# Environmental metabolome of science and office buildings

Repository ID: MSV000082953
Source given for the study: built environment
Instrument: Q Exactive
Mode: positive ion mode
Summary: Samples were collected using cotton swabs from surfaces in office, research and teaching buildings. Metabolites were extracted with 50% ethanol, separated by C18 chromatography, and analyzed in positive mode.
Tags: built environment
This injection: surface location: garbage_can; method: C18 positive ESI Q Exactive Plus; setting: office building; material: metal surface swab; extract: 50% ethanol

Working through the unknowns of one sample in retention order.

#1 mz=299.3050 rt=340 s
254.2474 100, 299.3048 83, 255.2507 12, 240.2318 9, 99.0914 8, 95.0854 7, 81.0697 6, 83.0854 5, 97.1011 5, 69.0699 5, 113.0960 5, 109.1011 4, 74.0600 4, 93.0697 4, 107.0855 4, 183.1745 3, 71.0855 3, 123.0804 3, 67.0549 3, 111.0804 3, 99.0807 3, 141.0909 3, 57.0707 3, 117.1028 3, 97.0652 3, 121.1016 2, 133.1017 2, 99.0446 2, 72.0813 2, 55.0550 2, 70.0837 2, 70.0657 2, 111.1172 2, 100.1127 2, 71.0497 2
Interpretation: Tentatively N-(4-aminobutyl)tetradecanamide, CCCCCCCCCCCCCC(=O)NCCCCN or a related isomer (C18H38N2O, [M+H]+). (p = 0.70).
Peaks:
- 299.3048 = precursor
- 254.2474 = C16H32NO+ loss of C2H7N
- 240.2318 = C15H30NO+ loss of C3H9N
- 113.0960 = C7H13O+
- 109.1011 = C8H13+
- 99.0914 = C5H11N2+
- 97.1011 = C7H13+
- 95.0854 = C7H11+
- 83.0854 = C6H11+
- 81.0697 = C6H9+
- 74.0600 = C3H8NO+
- 69.0699 = C5H9+

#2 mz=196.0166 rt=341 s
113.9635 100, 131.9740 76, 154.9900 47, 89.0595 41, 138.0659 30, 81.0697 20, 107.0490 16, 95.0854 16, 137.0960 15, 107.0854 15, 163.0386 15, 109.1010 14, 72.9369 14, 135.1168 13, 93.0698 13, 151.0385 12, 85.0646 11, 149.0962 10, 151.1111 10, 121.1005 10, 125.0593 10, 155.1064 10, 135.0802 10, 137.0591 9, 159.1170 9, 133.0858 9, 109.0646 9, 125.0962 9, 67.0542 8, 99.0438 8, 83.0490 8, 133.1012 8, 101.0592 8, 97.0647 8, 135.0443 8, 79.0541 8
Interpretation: Likely iron adduct ion: FeC6H10N3O+. (p = 0.60)

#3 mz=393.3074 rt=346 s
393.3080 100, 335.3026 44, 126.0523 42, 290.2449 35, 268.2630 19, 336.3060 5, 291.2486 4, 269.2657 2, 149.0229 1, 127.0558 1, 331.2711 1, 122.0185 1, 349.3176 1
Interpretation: [M+Na]+ of C21H42N2O3; probably Myristamidopropyl betaine, CCCCCCCCCCCCCC(=O)NCCC[N+](C)(C)CC(=O)[O-] or a near isomer. (p = 0.74).
Ranked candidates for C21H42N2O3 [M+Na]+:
- Myristamidopropyl betaine, CCCCCCCCCCCCCC(=O)NCCC[N+](C)(C)CC(=O)[O-] 0.74
- other 0.26
Peaks:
- 393.3080 = precursor
- 335.3026 = C19H40N2NaO+ loss of C2H2O2
- 290.2449 = C17H33NNaO+
- 268.2630 = C17H34NO+
- 126.0523 = C4H9NNaO2+

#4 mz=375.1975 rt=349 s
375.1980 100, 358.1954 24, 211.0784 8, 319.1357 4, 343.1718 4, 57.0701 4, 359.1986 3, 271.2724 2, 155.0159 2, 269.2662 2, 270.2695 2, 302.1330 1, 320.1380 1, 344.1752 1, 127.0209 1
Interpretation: Likely formula C22H30O3S ([M+H]+, ion C22H31O3S+). Likely class: Benzene and substituted derivatives. (p = 0.76).
Ranked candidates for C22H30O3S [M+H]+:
- Cc1cc(O)c(C(C)(C)C)cc1S(=O)c1cc(C(C)(C)C)c(O)cc1C 0.36
- Cc1cc(S(=O)c2cc(C)c(O)c(C(C)(C)C)c2)cc(C(C)(C)C)c1O 0.18
- other 0.46
Peaks:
- 375.1980 = precursor
- 358.1954 = C22H30O2S+•
- 343.1718 = C21H27O2S+ loss of CH4O
- 319.1357 = C18H23O3S+ loss of C4H8
- 211.0784 = C11H15O2S+
- 155.0159 = C7H7O2S+
- 57.0701 = C4H9+

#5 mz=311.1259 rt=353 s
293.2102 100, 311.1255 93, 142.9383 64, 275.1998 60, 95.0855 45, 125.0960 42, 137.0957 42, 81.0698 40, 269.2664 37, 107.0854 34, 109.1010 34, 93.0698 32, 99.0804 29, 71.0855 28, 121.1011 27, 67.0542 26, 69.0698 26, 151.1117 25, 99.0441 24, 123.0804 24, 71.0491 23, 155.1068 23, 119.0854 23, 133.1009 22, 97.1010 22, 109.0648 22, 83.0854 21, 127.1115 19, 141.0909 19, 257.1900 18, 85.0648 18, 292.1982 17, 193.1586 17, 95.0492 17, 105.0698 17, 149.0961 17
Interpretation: By mass alone: 155.1068 C9H15O2+, 151.1117 C10H15O+, 149.0961 C10H13O+, 141.0909 C8H13O2+, 137.0957 C9H13O+, 133.1009 C10H13+, 127.1115 C8H15O+, 125.0960 C8H13O+, 123.0804 C8H11O+, 121.1011 C9H13+, 119.0854 C9H11+, 109.1010 C8H13+, 109.0648 C7H9O+, 107.0854 C8H11+, 105.0698 C8H9+, 99.0804 C6H11O+, 99.0441 C5H7O2+, 97.1010 C7H13+, 95.0855 C7H11+, 95.0492 C6H7O+, 93.0698 C7H9+, 85.0648 C5H9O+, 83.0854 C6H11+, 81.0698 C6H9+, 71.0855 C5H11+, 71.0491 C4H7O+, 69.0698 C5H9+, 67.0542 C5H7+. No confident formula. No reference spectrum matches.

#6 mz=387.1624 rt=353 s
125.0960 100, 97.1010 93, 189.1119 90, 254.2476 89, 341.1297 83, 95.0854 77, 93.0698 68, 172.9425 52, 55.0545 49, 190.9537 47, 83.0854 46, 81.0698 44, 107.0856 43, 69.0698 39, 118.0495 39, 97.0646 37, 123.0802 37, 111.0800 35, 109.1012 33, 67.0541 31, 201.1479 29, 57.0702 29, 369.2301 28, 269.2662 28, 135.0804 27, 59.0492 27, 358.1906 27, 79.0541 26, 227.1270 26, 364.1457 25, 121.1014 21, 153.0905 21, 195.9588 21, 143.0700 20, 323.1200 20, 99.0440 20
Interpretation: By mass alone: 143.0700 C7H11O3+, 135.0804 C9H11O+, 125.0960 C8H13O+, 123.0802 C8H11O+, 121.1014 C9H13+, 118.0495 C4H8NO3+, 111.0800 C7H11O+, 109.1012 C8H13+, 107.0856 C8H11+, 99.0440 C5H7O2+, 97.1010 C7H13+, 97.0646 C6H9O+, 95.0854 C7H11+, 93.0698 C7H9+, 83.0854 C6H11+, 81.0698 C6H9+, 79.0541 C6H7+, 69.0698 C5H9+, 67.0541 C5H7+, 59.0492 C3H7O+, 57.0702 C4H9+, 55.0545 C4H7+. Tentative formulas, best first: C16H28NaO9+, score 0.15. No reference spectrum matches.

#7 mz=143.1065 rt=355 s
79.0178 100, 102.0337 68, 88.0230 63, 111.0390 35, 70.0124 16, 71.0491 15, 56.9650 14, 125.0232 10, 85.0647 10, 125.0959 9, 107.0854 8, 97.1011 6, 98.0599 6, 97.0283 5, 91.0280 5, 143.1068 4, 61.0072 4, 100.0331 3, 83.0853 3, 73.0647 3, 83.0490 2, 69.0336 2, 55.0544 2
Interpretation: Likely formula C8H14O2 ([M+H]+, ion C8H15O2+). Some main peaks are unassigned, so the spectrum may be mixed.

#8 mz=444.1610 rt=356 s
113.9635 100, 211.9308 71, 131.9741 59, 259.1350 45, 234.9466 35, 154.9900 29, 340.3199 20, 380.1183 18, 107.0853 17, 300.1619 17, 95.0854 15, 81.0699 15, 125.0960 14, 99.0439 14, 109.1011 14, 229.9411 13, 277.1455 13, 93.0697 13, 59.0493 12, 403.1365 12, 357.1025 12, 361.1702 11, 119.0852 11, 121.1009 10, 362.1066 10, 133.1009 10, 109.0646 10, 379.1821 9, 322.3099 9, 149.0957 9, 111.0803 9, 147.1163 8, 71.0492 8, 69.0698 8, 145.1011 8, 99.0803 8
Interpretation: By mass alone: 149.0957 C10H13O+, 147.1163 C11H15+, 145.1011 C11H13+, 133.1009 C10H13+, 125.0960 C8H13O+, 121.1009 C9H13+, 119.0852 C9H11+, 111.0803 C7H11O+, 109.1011 C8H13+, 109.0646 C7H9O+, 107.0853 C8H11+, 99.0803 C6H11O+, 99.0439 C5H7O2+, 95.0854 C7H11+, 93.0697 C7H9+, 81.0699 C6H9+, 71.0492 C4H7O+, 69.0698 C5H9+, 59.0493 C3H7O+. No confident formula. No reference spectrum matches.

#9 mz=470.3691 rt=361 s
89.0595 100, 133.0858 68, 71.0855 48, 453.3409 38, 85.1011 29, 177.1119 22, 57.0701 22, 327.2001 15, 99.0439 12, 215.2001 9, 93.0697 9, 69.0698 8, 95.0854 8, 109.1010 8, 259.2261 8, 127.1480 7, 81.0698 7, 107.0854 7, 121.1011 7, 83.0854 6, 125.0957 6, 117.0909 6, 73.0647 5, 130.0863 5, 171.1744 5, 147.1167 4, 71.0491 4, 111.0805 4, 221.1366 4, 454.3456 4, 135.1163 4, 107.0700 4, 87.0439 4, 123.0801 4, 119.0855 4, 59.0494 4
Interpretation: Tentatively CCCCCCCCCOCCOCCOCCOCCOCCOCCOCCO or a related isomer (C23H48O8, [M+NH4]+). (p = 0.52).
Ranked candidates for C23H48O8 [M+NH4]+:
- CCCCCCCCCOCCOCCOCCOCCOCCOCCOCCO 0.39
- other 0.61
Peaks:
- 453.3409 = C23H49O8+ loss of NH3
- 327.2001 = C14H31O8+
- 215.2001 = C13H27O2+
- 177.1119 = C8H17O4+
- 171.1744 = C11H23O+
- 147.1167 = C11H15+
- 135.1163 = C10H15+
- 133.0858 = C6H13O3+
- 127.1480 = C9H19+
- 125.0957 = C8H13O+
- 121.1011 = C9H13+
- 117.0909 = C6H13O2+
- 111.0805 = C7H11O+
- 109.1010 = C8H13+
- 107.0854 = C8H11+
- 99.0439 = C5H7O2+
- 95.0854 = C7H11+
- 93.0697 = C7H9+
- 89.0595 = C4H9O2+
- 85.1011 = C6H13+
- 83.0854 = C6H11+
- 81.0698 = C6H9+
- 73.0647 = C4H9O+
- 71.0855 = C5H11+
- 71.0491 = C4H7O+
- 69.0698 = C5H9+
- 57.0701 = C4H9+

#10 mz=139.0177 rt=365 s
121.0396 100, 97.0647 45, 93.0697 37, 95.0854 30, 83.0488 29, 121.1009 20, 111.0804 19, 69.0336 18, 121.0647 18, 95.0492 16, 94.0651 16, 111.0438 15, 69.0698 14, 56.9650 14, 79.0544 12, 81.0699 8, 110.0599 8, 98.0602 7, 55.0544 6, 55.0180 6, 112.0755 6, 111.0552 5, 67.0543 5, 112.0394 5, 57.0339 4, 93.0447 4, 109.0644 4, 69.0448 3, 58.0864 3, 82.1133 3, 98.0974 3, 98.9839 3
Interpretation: By mass alone: 55.0544 C4H7+. No confident formula. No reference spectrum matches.

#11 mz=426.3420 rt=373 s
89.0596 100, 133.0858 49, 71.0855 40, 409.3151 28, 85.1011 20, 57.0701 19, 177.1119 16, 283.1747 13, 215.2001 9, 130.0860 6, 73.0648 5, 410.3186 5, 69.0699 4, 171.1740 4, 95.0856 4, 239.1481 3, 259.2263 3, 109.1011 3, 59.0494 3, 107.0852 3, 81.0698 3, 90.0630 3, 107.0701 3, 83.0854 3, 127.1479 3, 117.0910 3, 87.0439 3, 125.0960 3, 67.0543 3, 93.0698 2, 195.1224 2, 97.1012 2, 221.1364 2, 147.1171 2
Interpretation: Tentatively CCCCCCCCCOCCOCCOCCOCCOCCOCCO or a related isomer (C21H44O7, [M+NH4]+). (p = 0.51).
Ranked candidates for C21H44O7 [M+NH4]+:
- CCCCCCCCCOCCOCCOCCOCCOCCOCCO 0.37
- CC(C)CCCCCCOCCOCCOCCOCCOCCOCCO (in silico) 0.04
- other 0.59
Peaks:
- 409.3151 = C21H45O7+ loss of NH3
- 283.1747 = C12H27O7+
- 215.2001 = C13H27O2+
- 177.1119 = C8H17O4+
- 133.0858 = C6H13O3+
- 89.0596 = C4H9O2+
- 85.1011 = C6H13+
- 73.0648 = C4H9O+
- 71.0855 = C5H11+
- 69.0699 = C5H9+
- 57.0701 = C4H9+

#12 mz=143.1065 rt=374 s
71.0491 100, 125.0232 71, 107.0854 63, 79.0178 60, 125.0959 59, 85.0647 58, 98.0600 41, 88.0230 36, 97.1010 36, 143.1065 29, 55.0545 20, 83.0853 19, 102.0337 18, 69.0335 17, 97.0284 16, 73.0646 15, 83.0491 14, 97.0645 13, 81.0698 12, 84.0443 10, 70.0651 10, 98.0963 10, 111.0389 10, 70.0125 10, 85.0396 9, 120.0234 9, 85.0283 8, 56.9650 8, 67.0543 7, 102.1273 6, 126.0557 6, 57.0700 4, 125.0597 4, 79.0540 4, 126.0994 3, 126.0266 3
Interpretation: Neutral losses: H2O to 125.0959, 2 H2O to 107.0854, CH2O2 to 97.1010, C2H4O2 to 83.0853. By mass alone: 125.0959 C8H13O+, 98.0963 C6H12N+, 98.0600 C5H8NO+, 97.1010 C7H13+, 97.0645 C6H9O+, 85.0647 C5H9O+, 85.0396 C3H5N2O+, 85.0283 C4H5O2+, 84.0443 C4H6NO+, 83.0853 C6H11+, 83.0491 C5H7O+, 81.0698 C6H9+, 73.0646 C4H9O+, 71.0491 C4H7O+, 70.0651 C4H8N+, 69.0335 C4H5O+, 67.0543 C5H7+, 55.0545 C4H7+. No confident formula. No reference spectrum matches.

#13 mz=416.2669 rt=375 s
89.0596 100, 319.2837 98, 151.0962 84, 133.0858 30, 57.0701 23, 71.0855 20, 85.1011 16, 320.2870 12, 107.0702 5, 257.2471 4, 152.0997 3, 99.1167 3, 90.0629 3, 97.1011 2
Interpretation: [M+NH4]+ of C18H38O7S; probably 2-[2-(2-dodecoxyethoxy)ethoxy]ethyl hydrogen sulfate, CCCCCCCCCCCCOCCOCCOCCOS(=O)(=O)O or a near isomer. (p = 0.70).
Ranked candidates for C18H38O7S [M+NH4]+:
- 2-[2-(2-dodecoxyethoxy)ethoxy]ethyl hydrogen sulfate, CCCCCCCCCCCCOCCOCCOCCOS(=O)(=O)O 0.70
- other 0.30
Peaks:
- 319.2837 = C18H39O4+ loss of H3NO3S
- 151.0962 = C6H15O4+
- 133.0858 = C6H13O3+
- 107.0702 = C4H11O3+
- 89.0596 = C4H9O2+
- 85.1011 = C6H13+
- 71.0855 = C5H11+
- 57.0701 = C4H9+

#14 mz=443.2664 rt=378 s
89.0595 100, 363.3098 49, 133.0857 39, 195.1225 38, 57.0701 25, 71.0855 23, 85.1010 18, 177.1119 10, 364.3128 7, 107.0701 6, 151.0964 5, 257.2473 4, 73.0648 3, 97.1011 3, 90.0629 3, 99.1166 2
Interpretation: [M+H]+ of C20H42O8S; probably CCCCCCCCCCCCOCCOCCOCCOCCOS(=O)(=O)O or a near isomer. Likely class: Organic sulfuric acids and derivatives. (p = 0.72).
Ranked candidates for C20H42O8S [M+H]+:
- CCCCCCCCCCCCOCCOCCOCCOCCOS(=O)(=O)O 0.72
- other 0.28
Peaks:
- 363.3098 = C20H43O5+ loss of SO3
- 195.1225 = C8H19O5+
- 177.1119 = C8H17O4+
- 151.0964 = C6H15O4+
- 133.0857 = C6H13O3+
- 107.0701 = C4H11O3+
- 89.0595 = C4H9O2+
- 85.1010 = C6H13+
- 71.0855 = C5H11+
- 57.0701 = C4H9+

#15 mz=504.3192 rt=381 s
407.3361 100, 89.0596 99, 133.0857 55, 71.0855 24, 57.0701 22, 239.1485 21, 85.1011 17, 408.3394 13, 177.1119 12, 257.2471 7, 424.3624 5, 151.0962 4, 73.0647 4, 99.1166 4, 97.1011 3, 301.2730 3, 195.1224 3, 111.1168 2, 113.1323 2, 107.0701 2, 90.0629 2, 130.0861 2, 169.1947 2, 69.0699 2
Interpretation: [M+NH4]+ of C22H46O9S; probably C12-alkyl-5-ethoxy-sulfate, CCCCCCCCCCCCOCCOCCOCCOCCOCCOS(=O)(=O)O or a near isomer. (p = 0.73).
Ranked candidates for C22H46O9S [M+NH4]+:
- C12-alkyl-5-ethoxy-sulfate, CCCCCCCCCCCCOCCOCCOCCOCCOCCOS(=O)(=O)O 0.73
- other 0.27
Peaks:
- 407.3361 = C22H47O6+ loss of H3NO3S
- 257.2471 = C16H33O2+
- 239.1485 = C10H23O6+
- 177.1119 = C8H17O4+
- 151.0962 = C6H15O4+
- 133.0857 = C6H13O3+
- 89.0596 = C4H9O2+
- 85.1011 = C6H13+
- 71.0855 = C5H11+
- 57.0701 = C4H9+
